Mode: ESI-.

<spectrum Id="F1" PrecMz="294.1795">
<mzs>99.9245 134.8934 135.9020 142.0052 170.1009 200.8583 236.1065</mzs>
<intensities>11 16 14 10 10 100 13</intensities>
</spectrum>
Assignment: The ion is C17H25O4-. What was isolated is the M+1 isotope of that ion. Eluted at 19 s. CE 21.5.

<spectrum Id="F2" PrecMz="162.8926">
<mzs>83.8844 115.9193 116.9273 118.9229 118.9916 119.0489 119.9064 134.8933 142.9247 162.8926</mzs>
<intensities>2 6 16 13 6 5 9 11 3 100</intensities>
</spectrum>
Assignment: Likely inorganic or metal-containing ion. Confidence 0.80. Eluted at 48 s. CE 21.5.

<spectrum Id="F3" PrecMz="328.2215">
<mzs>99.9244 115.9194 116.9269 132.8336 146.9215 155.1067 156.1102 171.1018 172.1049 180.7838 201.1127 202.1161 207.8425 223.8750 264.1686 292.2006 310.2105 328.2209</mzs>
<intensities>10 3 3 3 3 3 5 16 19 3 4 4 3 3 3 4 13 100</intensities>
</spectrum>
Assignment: The ion is C18H31O5-. What was isolated is the M+1 isotope of that ion. Eluted at 67 s. CE 21.5.

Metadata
Sample origin: Solanum lycopersicum
Mass spectrometer: Thermo Q Exactive Plus Orbitrap
Treatment: control (no waterlogging)
Material: roots
Strain: Moneymaker
Method: C30 reversed phase, negative mode
Extract: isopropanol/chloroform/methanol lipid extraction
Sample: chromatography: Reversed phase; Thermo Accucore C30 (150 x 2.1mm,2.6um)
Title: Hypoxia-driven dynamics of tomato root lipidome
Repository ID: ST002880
